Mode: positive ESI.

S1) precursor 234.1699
55.9351	13
57.0705	17	C4H9+
59.0499	8	C3H7O+
70.0657	14	C4H8N+
73.0288	8	C3H5O2+
85.0654	9	C5H9O+
88.0762	12	C4H10NO+
114.0915	12	C6H12NO+
129.0911	100	C7H13O2+
130.0946	10
132.1020	87	C6H14NO2+
183.9121	12
188.9245	8
193.9306	13
201.9220	8
211.9411	13
213.9226	19
234.1702	17	C11H24NO4+ precursor
Annotation: C11H24NO4+; most likely C11H23NO4 as [M+H]+. No structure assigned. (p = 0.72). Eluted at 1.3 min.

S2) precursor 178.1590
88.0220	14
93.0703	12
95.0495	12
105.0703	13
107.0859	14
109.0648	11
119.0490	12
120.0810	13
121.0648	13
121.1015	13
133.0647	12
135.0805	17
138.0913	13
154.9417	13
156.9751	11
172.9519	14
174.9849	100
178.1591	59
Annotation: Tentative composition C12H20N+. This scan alone may not settle the call. Much of the strong signal is not assigned to this ion. Eluted at 0.8 min.

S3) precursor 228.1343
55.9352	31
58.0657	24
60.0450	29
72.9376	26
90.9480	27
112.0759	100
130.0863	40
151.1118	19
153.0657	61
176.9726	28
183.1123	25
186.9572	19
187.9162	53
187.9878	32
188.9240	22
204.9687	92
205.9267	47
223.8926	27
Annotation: Mass differences fit CH3NO to 183.1123. Fragments with one fitting formula: 153.0657 C7H9N2O2+, 151.1118 C10H15O+, 130.0863 C6H12NO2+, 112.0759 C6H10NO+, 60.0450 C2H6NO+, 58.0657 C3H8N+. No formula scored well. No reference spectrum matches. Eluted at 0.7 min.

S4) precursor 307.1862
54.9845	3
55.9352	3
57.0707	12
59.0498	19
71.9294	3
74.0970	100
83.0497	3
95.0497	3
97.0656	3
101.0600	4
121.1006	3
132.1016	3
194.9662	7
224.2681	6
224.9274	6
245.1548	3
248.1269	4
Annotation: Fragments with one fitting formula: 74.0970 C4H12N+. Ranked ion formulas (unconfirmed): C13H27N2O6+ 0.26. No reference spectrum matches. Eluted at 1.1 min.

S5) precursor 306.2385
57.0705	14	C4H9+
59.0498	27	C3H7O+
74.0971	100	C4H12N+
102.0916	25	C5H12NO+
130.0864	7	C6H12NO2+
158.0812	19	C7H12NO3+
194.9656	17
208.9549	24
215.1395	11
220.9929	8
224.2556	10
224.9271	8
226.9654	7
248.9773	7
265.8935	7
266.8945	6
267.8834	8
289.0078	8
Annotation: Tentative composition C14H32N3O4+. (p = 0.58). Eluted at 0.6 min.

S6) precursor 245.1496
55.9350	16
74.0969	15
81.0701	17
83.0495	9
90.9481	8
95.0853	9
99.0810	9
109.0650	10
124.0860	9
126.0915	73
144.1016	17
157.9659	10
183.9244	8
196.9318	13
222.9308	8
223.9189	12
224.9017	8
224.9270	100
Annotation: Tentative composition C11H21N2O4+. Much of the strong signal is not assigned to this ion. Eluted at 1.3 min.

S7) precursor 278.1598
55.9350	14
56.0501	34	C3H6N+
57.0705	12	C4H9+
58.0658	10	C3H8N+
59.0496	11	C3H7O+
74.0970	29	C4H12N+
81.0703	10	C6H9+
84.0449	100	C4H6NO+
86.0606	34	C4H8NO+
87.0446	53	C4H7O2+
89.0602	93	C4H9O2+
93.0702	12	C7H9+
149.0230	16	C8H5O3+
219.9614	12
219.9869	14
222.9605	15
236.9396	20
266.9989	16
Annotation: C12H24NO6+; most likely C12H23NO6 as [M+H]+. No structure assigned. (p = 0.80). Eluted at 1.2 min.

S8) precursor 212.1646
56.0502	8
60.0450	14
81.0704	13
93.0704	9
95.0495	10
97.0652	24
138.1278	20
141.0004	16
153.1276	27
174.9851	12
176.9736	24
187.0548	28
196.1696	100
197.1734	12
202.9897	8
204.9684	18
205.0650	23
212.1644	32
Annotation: Tentative composition C12H22NO2+. Eluted at 0.8 min.

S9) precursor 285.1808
55.9350	5
57.0706	13	C4H9+
60.0450	6	C2H6NO+
74.0970	100	C4H12N+
81.0704	7	C6H9+
85.0653	30	C5H9O+
95.0861	4	C7H11+
97.0653	4	C6H9O+
121.1016	6
131.0852	4
148.1117	5	C10H14N+
149.0965	15	C10H13O+
156.1021	5	C8H14NO2+
166.1229	9	C10H16NO+
167.1066	7	C10H15O2+
206.9293	4
226.8934	5
256.9401	5
Annotation: Tentative composition C14H25N2O4+. (p = 0.58). Eluted at 0.7 min.

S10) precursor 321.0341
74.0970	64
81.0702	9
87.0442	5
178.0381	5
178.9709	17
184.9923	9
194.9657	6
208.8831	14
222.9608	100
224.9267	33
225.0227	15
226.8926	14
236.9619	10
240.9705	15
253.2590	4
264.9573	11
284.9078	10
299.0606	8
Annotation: Fragments with one fitting formula: 81.0702 C6H9+, 74.0970 C4H12N+. No formula scored well. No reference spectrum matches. Eluted at 0.8 min.

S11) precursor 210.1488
58.0658	31	C3H8N+
60.0451	38	C2H6NO+
100.0759	13	C5H10NO+
105.0702	18	C8H9+
107.0855	11	C8H11+
109.0651	37	C7H9O+
109.1015	14	C8H13+
133.1012	100
134.1045	11
151.1117	39	C10H15O+
153.1276	21	C10H17O+
176.9736	68
186.9574	16
187.9166	52
188.9247	18
204.9688	99
205.9273	49
210.1484	23	C12H20NO2+ precursor
Annotation: Composition C12H20NO2+; not identified further. This scan alone may not settle the call. (p = 0.98). Eluted at 0.6 min.

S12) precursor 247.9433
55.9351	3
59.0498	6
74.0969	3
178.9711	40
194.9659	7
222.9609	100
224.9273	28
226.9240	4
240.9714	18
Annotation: Likely inorganic or metal-containing ion. (p = 0.80). Eluted at 0.7 min.

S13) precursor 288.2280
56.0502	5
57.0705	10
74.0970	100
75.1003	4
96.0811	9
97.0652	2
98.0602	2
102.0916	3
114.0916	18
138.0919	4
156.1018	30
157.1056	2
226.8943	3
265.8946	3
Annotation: Ranked ion formulas (unconfirmed): C14H30N3O3+ 0.62. The first would be C14H29N3O3 as [M+H]+. Assuming C14H30N3O3+: peaks explained: 156.1018 C8H14NO2+, 114.0916 C6H12NO+, 96.0811 C6H10N+, 74.0970 C4H12N+, 57.0705 C4H9+, 56.0502 C3H6N+. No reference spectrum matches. Eluted at 0.6 min.

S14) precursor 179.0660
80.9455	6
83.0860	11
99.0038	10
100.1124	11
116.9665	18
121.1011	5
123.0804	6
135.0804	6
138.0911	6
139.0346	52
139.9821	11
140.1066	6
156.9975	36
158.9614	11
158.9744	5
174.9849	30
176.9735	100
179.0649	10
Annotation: Fragments with one fitting formula: 123.0804 C8H11O+. No formula scored well. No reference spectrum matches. Eluted at 0.8 min.

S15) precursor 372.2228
57.0706	9	C4H9+
73.0290	20	C3H5O2+
73.0472	4
74.0970	100
75.1001	4
89.0602	19	C4H9O2+
91.0581	5
101.0597	2
130.1591	14
133.0861	8
165.0906	3
183.1011	5	C10H15O3+
221.1630	2
221.1884	3
286.0090	3
Annotation: Tentative composition C15H34NO9+. (p = 0.71). Eluted at 1.3 min.

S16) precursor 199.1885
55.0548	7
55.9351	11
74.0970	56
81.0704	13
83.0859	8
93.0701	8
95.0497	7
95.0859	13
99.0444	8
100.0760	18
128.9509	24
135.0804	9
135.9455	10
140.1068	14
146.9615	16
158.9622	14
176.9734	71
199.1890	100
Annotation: Composition C12H24NO+; not identified further. What was isolated is the M+1 isotope of that ion. Eluted at 1.1 min.

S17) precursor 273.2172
55.9350	4
57.0706	9	C4H9+
74.0970	100	C4H12N+
75.1001	4
180.8881	5
194.9431	4
208.8832	7
215.9010	4
216.9631	3
224.9269	6
226.8929	12
230.9422	19
234.9728	3
236.9638	4
244.9478	5
246.9374	14
252.8732	4
253.8811	4
Annotation: C14H29N2O3+; most likely C14H28N2O3 as [M+H]+. No structure assigned. (p = 0.76). Eluted at 0.7 min.

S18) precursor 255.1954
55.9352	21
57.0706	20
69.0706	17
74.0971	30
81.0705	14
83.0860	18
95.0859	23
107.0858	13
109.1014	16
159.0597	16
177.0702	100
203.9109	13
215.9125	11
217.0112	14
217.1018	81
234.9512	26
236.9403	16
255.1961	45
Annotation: Tentative composition C15H27O3+. Much of the strong signal is not assigned to this ion. Eluted at 0.7 min.

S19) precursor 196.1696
70.0657	14	C4H8N+
74.0970	5	C4H12N+
81.0704	2	C6H9+
93.0703	7	C7H9+
97.0652	3	C6H9O+
114.0915	3	C6H12NO+
116.9663	5
119.0857	4	C9H11+
121.1013	12
136.1120	3	C9H14N+
138.1277	11	C9H16N+
139.1118	4	C9H15O+
156.9974	17
161.1324	7	C12H17+
174.9849	5
178.1590	6	C12H20N+
179.1429	3	C12H19O+
196.1695	100	C12H22NO+ precursor
Annotation: Composition C12H22NO+; not identified further. (p = 0.97). Eluted at 0.6 min.

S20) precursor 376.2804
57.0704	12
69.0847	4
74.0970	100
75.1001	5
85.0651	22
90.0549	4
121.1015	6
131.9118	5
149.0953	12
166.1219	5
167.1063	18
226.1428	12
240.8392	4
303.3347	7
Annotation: Fragments with one fitting formula: 85.0651 C5H9O+, 74.0970 C4H12N+, 57.0704 C4H9+. Ranked ion formulas (unconfirmed): C18H38N3O5+ 0.13. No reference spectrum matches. Eluted at 0.7 min.

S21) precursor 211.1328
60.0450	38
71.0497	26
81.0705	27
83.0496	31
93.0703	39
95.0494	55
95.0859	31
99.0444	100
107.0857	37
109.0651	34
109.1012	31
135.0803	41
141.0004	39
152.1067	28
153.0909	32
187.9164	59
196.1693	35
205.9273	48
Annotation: Fragments with one fitting formula: 135.0803 C9H11O+, 109.1012 C8H13+, 109.0651 C7H9O+, 107.0857 C8H11+, 99.0444 C5H7O2+, 95.0859 C7H11+, 95.0494 C6H7O+, 93.0703 C7H9+, 83.0496 C5H7O+, 81.0705 C6H9+, 71.0497 C4H7O+. No formula scored well. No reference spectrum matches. Eluted at 1.3 min.

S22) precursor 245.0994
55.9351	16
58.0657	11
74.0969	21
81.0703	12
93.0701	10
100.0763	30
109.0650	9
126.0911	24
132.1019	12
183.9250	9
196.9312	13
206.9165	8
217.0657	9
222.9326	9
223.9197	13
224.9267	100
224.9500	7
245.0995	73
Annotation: Fragments with one fitting formula: 126.0911 C7H12NO+, 109.0650 C7H9O+, 93.0701 C7H9+, 81.0703 C6H9+, 74.0969 C4H12N+. No formula scored well. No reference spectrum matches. Eluted at 1.1 min.

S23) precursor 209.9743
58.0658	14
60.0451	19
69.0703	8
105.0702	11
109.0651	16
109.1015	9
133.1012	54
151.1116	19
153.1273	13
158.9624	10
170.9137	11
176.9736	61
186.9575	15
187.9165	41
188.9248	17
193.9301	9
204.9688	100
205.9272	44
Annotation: No formula scored well. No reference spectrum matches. Eluted at 0.6 min.

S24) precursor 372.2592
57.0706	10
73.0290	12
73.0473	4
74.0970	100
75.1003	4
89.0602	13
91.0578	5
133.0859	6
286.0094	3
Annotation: Fragments with one fitting formula: 89.0602 C4H9O2+, 74.0970 C4H12N+, 73.0290 C3H5O2+. No formula scored well. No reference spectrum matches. Eluted at 1.1 min.

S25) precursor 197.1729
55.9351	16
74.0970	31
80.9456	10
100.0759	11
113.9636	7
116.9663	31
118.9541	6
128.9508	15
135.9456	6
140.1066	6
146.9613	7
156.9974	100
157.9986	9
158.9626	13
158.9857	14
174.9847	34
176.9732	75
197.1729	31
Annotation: Tentative composition C12H22NO+. What was isolated is the M+1 isotope of that ion. Eluted at 0.6 min.

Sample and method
Source given for the study: environmental samples
Instrument: Q Exactive HF
Study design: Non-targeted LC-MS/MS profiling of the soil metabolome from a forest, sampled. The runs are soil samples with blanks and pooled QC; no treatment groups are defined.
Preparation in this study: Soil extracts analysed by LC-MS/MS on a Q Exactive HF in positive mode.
Method: positive mode LC-MS/MS, Q Exactive HF
Setting: forest
Material: forest soil
Dataset: Tuebingen Forest Soil Meta-Metabolome
